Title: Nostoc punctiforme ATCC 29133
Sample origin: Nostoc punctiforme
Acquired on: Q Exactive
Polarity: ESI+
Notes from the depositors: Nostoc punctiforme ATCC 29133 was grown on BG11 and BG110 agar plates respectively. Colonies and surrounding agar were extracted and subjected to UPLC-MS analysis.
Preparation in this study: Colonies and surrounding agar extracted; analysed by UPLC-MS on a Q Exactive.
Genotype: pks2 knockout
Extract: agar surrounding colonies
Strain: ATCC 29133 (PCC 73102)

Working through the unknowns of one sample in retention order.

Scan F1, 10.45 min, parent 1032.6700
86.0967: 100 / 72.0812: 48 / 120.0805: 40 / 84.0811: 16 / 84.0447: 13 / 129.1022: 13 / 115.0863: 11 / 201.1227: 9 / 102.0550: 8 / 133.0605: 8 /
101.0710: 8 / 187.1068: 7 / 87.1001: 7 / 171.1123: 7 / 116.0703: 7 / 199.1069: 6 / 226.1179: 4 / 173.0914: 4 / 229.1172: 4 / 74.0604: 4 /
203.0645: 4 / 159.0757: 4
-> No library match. No formula scored well. Fragments with one fitting formula: 120.0805 C8H10N+, 116.0703 C5H10NO2+, 115.0863 C5H11N2O+, 102.0550 C4H8NO2+, 101.0710 C4H9N2O+, 86.0967 C5H12N+, 84.0811 C5H10N+, 84.0447 C4H6NO+, 72.0812 C4H10N+. Often a marker: 120.0805 (phenylalanine immonium), 86.0967 (leucine or isoleucine immonium), 84.0811 (lysine or pipecolate immonium); isomers are possible.

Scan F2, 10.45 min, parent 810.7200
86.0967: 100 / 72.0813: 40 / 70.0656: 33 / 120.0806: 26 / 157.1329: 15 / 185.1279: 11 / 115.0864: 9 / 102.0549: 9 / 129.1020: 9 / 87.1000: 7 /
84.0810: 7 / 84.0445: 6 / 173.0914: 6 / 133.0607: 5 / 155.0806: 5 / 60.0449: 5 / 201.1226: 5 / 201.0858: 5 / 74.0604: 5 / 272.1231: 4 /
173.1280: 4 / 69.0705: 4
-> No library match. No formula scored well. Fragments with one fitting formula: 120.0806 C8H10N+, 115.0864 C5H11N2O+, 102.0549 C4H8NO2+, 86.0967 C5H12N+, 84.0810 C5H10N+, 84.0445 C4H6NO+, 72.0813 C4H10N+, 70.0656 C4H8N+. Often a marker: 120.0806 (phenylalanine immonium), 86.0967 (leucine or isoleucine immonium), 70.0656 (proline immonium); isomers are possible.

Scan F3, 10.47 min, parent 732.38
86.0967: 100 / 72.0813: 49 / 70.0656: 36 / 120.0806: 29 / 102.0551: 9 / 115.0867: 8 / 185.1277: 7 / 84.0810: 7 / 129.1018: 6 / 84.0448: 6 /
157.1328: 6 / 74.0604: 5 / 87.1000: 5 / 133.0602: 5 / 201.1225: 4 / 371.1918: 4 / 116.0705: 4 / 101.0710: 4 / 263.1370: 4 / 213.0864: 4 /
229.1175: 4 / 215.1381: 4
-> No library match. No formula scored well. Fragments with one fitting formula: 120.0806 C8H10N+, 115.0867 C5H11N2O+, 102.0551 C4H8NO2+, 86.0967 C5H12N+, 84.0810 C5H10N+, 84.0448 C4H6NO+, 74.0604 C3H8NO+, 72.0813 C4H10N+, 70.0656 C4H8N+. Often a marker: 120.0806 (phenylalanine immonium), 86.0967 (leucine or isoleucine immonium), 70.0656 (proline immonium); isomers are possible.

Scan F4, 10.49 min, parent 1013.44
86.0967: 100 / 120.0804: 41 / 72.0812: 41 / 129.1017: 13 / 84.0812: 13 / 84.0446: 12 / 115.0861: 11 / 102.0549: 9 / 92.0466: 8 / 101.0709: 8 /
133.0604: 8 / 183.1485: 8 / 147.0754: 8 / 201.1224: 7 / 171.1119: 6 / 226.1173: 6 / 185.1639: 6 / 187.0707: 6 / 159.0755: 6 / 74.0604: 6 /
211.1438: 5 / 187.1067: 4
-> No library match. No formula scored well. Fragments with one fitting formula: 120.0804 C8H10N+, 102.0549 C4H8NO2+, 101.0709 C4H9N2O+, 86.0967 C5H12N+, 84.0812 C5H10N+, 84.0446 C4H6NO+, 74.0604 C3H8NO+, 72.0812 C4H10N+. Often a marker: 120.0804 (phenylalanine immonium), 86.0967 (leucine or isoleucine immonium); isomers are possible.

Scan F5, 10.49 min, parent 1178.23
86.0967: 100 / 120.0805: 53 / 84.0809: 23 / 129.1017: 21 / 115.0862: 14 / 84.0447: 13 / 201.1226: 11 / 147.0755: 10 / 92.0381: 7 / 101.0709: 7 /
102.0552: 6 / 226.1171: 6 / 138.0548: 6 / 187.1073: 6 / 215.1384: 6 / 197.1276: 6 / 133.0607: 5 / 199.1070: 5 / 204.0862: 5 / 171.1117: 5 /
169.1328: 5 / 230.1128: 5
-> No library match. No formula scored well. Fragments with one fitting formula: 120.0805 C8H10N+, 115.0862 C5H11N2O+, 102.0552 C4H8NO2+, 101.0709 C4H9N2O+, 86.0967 C5H12N+, 84.0809 C5H10N+, 84.0447 C4H6NO+. Often a marker: 120.0805 (phenylalanine immonium), 86.0967 (leucine or isoleucine immonium), 84.0809 (lysine or pipecolate immonium); isomers are possible.

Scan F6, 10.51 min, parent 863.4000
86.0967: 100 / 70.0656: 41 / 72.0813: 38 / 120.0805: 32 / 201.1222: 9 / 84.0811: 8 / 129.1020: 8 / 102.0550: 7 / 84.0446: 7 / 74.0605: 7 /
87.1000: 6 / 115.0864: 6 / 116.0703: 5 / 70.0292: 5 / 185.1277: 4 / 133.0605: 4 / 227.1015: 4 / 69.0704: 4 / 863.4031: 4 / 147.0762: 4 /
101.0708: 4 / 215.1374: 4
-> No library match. No formula scored well. Fragments with one fitting formula: 120.0805 C8H10N+, 116.0703 C5H10NO2+, 115.0864 C5H11N2O+, 102.0550 C4H8NO2+, 86.0967 C5H12N+, 84.0811 C5H10N+, 84.0446 C4H6NO+, 74.0605 C3H8NO+, 72.0813 C4H10N+, 70.0656 C4H8N+. Often a marker: 120.0805 (phenylalanine immonium), 86.0967 (leucine or isoleucine immonium), 70.0656 (proline immonium); isomers are possible.

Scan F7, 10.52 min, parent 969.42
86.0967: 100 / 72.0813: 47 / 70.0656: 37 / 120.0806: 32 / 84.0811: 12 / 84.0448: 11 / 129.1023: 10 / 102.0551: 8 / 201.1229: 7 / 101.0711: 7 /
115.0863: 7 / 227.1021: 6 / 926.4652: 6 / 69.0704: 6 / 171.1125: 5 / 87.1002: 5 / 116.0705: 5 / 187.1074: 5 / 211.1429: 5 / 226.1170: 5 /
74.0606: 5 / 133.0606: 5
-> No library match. No formula scored well. Fragments with one fitting formula: 120.0806 C8H10N+, 116.0705 C5H10NO2+, 115.0863 C5H11N2O+, 102.0551 C4H8NO2+, 101.0711 C4H9N2O+, 86.0967 C5H12N+, 84.0811 C5H10N+, 84.0448 C4H6NO+, 74.0606 C3H8NO+, 72.0813 C4H10N+, 70.0656 C4H8N+, 69.0704 C5H9+. Often a marker: 120.0806 (phenylalanine immonium), 86.0967 (leucine or isoleucine immonium), 70.0656 (proline immonium); isomers are possible.

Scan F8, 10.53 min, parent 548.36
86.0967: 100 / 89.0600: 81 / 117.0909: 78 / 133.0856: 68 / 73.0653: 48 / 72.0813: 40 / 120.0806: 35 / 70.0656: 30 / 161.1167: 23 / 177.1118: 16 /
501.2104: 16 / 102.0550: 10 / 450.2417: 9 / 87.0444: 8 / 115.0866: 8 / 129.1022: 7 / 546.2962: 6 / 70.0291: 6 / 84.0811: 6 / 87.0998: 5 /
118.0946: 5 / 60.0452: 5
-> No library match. No formula scored well. Fragments with one fitting formula: 120.0806 C8H10N+, 115.0866 C5H11N2O+, 102.0550 C4H8NO2+, 89.0600 C4H9O2+, 87.0444 C4H7O2+, 86.0967 C5H12N+, 84.0811 C5H10N+, 73.0653 C4H9O+, 72.0813 C4H10N+, 70.0656 C4H8N+, 70.0291 C3H4NO+, 60.0452 C2H6NO+. Often a marker: 120.0806 (phenylalanine immonium), 89.0600 (polyethylene glycol unit), 86.0967 (leucine or isoleucine immonium); isomers are possible.

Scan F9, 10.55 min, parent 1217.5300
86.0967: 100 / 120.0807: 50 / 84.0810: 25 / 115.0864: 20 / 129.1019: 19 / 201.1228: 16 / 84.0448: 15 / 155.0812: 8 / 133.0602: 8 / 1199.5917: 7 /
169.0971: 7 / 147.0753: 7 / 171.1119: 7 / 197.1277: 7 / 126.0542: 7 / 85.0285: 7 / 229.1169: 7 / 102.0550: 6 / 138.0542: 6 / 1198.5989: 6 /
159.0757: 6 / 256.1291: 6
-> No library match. No formula scored well. Fragments with one fitting formula: 120.0807 C8H10N+, 115.0864 C5H11N2O+, 102.0550 C4H8NO2+, 86.0967 C5H12N+, 85.0285 C4H5O2+, 84.0810 C5H10N+, 84.0448 C4H6NO+. Often a marker: 120.0807 (phenylalanine immonium), 86.0967 (leucine or isoleucine immonium), 84.0810 (lysine or pipecolate immonium); isomers are possible.

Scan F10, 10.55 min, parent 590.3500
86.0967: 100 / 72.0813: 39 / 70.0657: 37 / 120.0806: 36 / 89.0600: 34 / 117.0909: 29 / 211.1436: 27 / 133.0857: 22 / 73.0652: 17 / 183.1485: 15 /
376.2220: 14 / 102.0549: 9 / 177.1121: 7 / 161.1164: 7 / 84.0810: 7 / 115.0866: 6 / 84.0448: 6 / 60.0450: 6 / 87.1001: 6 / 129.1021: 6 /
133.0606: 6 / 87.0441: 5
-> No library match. No formula scored well. Fragments with one fitting formula: 120.0806 C8H10N+, 115.0866 C5H11N2O+, 102.0549 C4H8NO2+, 89.0600 C4H9O2+, 87.0441 C4H7O2+, 86.0967 C5H12N+, 84.0810 C5H10N+, 84.0448 C4H6NO+, 73.0652 C4H9O+, 72.0813 C4H10N+, 70.0657 C4H8N+, 60.0450 C2H6NO+. Often a marker: 120.0806 (phenylalanine immonium), 89.0600 (polyethylene glycol unit), 86.0967 (leucine or isoleucine immonium); isomers are possible.

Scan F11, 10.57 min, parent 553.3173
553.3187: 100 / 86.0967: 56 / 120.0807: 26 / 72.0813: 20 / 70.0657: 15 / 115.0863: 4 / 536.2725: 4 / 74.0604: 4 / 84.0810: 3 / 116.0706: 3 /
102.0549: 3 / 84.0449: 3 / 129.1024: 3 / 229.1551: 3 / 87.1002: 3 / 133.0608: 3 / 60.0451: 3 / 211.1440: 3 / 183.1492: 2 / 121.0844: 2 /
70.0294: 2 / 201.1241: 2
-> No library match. No formula scored well. Fragments with one fitting formula: 129.1024 C6H13N2O+, 120.0807 C8H10N+, 116.0706 C5H10NO2+, 115.0863 C5H11N2O+, 102.0549 C4H8NO2+, 86.0967 C5H12N+, 84.0810 C5H10N+, 84.0449 C4H6NO+, 74.0604 C3H8NO+, 72.0813 C4H10N+, 70.0657 C4H8N+. Often a marker: 120.0807 (phenylalanine immonium), 86.0967 (leucine or isoleucine immonium), 70.0657 (proline immonium); isomers are possible.

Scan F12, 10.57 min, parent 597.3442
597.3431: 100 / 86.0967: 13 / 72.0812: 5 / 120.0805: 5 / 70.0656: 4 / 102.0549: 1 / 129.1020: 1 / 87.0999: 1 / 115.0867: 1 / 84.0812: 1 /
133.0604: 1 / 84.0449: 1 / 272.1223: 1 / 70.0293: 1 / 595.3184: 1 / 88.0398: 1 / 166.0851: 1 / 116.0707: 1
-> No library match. No formula scored well. Fragments with one fitting formula: 120.0805 C8H10N+, 115.0867 C5H11N2O+, 102.0549 C4H8NO2+, 86.0967 C5H12N+, 84.0812 C5H10N+, 84.0449 C4H6NO+, 72.0812 C4H10N+, 70.0656 C4H8N+, 70.0293 C3H4NO+. Often a marker: 120.0805 (phenylalanine immonium), 86.0967 (leucine or isoleucine immonium), 70.0656 (proline immonium); isomers are possible.

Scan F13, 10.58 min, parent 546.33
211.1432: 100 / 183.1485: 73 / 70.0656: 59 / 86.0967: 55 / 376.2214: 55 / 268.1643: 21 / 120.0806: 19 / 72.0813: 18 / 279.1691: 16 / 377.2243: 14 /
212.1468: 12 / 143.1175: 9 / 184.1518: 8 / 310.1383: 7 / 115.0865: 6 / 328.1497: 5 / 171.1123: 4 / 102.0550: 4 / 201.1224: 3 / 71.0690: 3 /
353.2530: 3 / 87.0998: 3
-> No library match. No formula scored well. Fragments with one fitting formula: 120.0806 C8H10N+, 115.0865 C5H11N2O+, 86.0967 C5H12N+, 72.0813 C4H10N+, 70.0656 C4H8N+. Often a marker: 120.0806 (phenylalanine immonium), 86.0967 (leucine or isoleucine immonium), 70.0656 (proline immonium); isomers are possible.

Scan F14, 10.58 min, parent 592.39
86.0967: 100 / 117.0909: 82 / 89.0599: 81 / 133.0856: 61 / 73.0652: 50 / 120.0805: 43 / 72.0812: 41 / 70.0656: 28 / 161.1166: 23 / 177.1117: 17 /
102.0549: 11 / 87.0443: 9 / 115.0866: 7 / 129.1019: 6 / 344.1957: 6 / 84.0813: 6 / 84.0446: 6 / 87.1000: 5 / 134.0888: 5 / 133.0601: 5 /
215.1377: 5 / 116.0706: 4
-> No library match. No formula scored well. Fragments with one fitting formula: 120.0805 C8H10N+, 115.0866 C5H11N2O+, 102.0549 C4H8NO2+, 89.0599 C4H9O2+, 87.0443 C4H7O2+, 86.0967 C5H12N+, 84.0813 C5H10N+, 84.0446 C4H6NO+, 73.0652 C4H9O+, 72.0812 C4H10N+, 70.0656 C4H8N+. Often a marker: 120.0805 (phenylalanine immonium), 89.0599 (polyethylene glycol unit), 86.0967 (leucine or isoleucine immonium); isomers are possible.

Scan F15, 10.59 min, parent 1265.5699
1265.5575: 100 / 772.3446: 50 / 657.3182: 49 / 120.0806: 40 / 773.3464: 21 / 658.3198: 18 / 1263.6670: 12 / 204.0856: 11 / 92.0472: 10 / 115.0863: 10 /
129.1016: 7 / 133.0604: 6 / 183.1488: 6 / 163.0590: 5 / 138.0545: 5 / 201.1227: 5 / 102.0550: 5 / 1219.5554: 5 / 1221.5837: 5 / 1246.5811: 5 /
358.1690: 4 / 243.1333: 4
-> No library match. No formula scored well. Fragments with one fitting formula: 120.0806 C8H10N+, 115.0863 C5H11N2O+, 102.0550 C4H8NO2+. Often a marker: 120.0806 (phenylalanine immonium); isomers are possible.

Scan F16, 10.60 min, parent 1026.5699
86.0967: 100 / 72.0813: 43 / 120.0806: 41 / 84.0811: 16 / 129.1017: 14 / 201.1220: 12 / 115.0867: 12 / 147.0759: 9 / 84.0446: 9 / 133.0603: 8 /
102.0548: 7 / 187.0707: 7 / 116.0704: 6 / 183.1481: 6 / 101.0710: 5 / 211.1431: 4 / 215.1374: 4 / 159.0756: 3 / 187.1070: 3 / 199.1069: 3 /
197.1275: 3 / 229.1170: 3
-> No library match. No formula scored well. Fragments with one fitting formula: 120.0806 C8H10N+, 116.0704 C5H10NO2+, 115.0867 C5H11N2O+, 102.0548 C4H8NO2+, 101.0710 C4H9N2O+, 86.0967 C5H12N+, 84.0811 C5H10N+, 84.0446 C4H6NO+, 72.0813 C4H10N+. Often a marker: 120.0806 (phenylalanine immonium), 86.0967 (leucine or isoleucine immonium), 84.0811 (lysine or pipecolate immonium); isomers are possible.

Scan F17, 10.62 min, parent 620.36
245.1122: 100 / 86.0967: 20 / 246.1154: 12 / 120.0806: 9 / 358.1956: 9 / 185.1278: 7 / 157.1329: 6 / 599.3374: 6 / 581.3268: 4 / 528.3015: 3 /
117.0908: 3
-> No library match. No formula scored well. Fragments with one fitting formula: 120.0806 C8H10N+, 86.0967 C5H12N+. Often a marker: 86.0967 (leucine or isoleucine immonium); isomers are possible.

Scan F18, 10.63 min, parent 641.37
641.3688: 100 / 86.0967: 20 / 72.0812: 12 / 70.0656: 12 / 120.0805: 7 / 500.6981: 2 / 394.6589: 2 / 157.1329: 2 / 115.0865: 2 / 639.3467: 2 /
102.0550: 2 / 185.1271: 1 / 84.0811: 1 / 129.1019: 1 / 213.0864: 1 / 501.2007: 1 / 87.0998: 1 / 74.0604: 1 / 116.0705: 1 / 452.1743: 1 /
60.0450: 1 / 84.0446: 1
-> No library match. No formula scored well. Fragments with one fitting formula: 120.0805 C8H10N+, 116.0705 C5H10NO2+, 115.0865 C5H11N2O+, 102.0550 C4H8NO2+, 86.0967 C5H12N+, 84.0811 C5H10N+, 74.0604 C3H8NO+, 72.0812 C4H10N+, 70.0656 C4H8N+. Often a marker: 120.0805 (phenylalanine immonium), 86.0967 (leucine or isoleucine immonium), 70.0656 (proline immonium); isomers are possible.

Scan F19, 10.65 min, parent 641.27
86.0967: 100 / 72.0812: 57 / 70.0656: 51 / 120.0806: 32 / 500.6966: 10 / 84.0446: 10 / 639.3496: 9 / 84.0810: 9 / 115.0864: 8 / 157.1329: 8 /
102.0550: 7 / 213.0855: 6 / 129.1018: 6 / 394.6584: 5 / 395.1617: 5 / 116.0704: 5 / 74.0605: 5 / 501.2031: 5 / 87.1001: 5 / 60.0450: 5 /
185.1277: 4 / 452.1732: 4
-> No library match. No formula scored well. Fragments with one fitting formula: 120.0806 C8H10N+, 116.0704 C5H10NO2+, 115.0864 C5H11N2O+, 102.0550 C4H8NO2+, 86.0967 C5H12N+, 84.0810 C5H10N+, 84.0446 C4H6NO+, 72.0812 C4H10N+, 70.0656 C4H8N+. Often a marker: 120.0806 (phenylalanine immonium), 86.0967 (leucine or isoleucine immonium), 70.0656 (proline immonium); isomers are possible.

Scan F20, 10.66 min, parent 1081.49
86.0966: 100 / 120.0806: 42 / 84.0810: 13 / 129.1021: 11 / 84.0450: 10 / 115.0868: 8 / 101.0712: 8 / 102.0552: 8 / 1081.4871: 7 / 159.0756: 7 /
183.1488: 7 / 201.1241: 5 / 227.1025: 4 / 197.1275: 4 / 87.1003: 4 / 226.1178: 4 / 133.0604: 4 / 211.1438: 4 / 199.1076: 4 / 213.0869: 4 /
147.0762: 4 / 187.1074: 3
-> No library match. No formula scored well. Fragments with one fitting formula: 120.0806 C8H10N+, 115.0868 C5H11N2O+, 102.0552 C4H8NO2+, 101.0712 C4H9N2O+, 86.0966 C5H12N+, 84.0810 C5H10N+, 84.0450 C4H6NO+. Often a marker: 120.0806 (phenylalanine immonium), 86.0966 (leucine or isoleucine immonium); isomers are possible.

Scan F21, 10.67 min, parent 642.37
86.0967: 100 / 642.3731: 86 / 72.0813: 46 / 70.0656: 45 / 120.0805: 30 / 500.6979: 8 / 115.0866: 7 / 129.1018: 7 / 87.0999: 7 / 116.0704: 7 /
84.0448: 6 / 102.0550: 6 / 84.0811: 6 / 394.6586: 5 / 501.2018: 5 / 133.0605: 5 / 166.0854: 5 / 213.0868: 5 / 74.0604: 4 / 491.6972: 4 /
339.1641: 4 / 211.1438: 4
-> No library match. No formula scored well. Fragments with one fitting formula: 120.0805 C8H10N+, 116.0704 C5H10NO2+, 115.0866 C5H11N2O+, 102.0550 C4H8NO2+, 86.0967 C5H12N+, 84.0811 C5H10N+, 84.0448 C4H6NO+, 72.0813 C4H10N+, 70.0656 C4H8N+. Often a marker: 120.0805 (phenylalanine immonium), 86.0967 (leucine or isoleucine immonium), 70.0656 (proline immonium); isomers are possible.

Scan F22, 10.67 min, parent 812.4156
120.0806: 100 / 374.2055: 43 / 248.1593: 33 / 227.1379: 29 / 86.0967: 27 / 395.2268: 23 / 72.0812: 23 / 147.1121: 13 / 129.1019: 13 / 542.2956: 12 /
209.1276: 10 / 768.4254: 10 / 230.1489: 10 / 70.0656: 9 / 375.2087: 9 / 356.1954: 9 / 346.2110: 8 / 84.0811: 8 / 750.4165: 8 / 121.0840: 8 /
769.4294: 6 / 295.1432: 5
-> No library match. No formula scored well. Fragments with one fitting formula: 120.0806 C8H10N+, 86.0967 C5H12N+, 84.0811 C5H10N+, 72.0812 C4H10N+, 70.0656 C4H8N+. Often a marker: 120.0806 (phenylalanine immonium), 86.0967 (leucine or isoleucine immonium); isomers are possible.
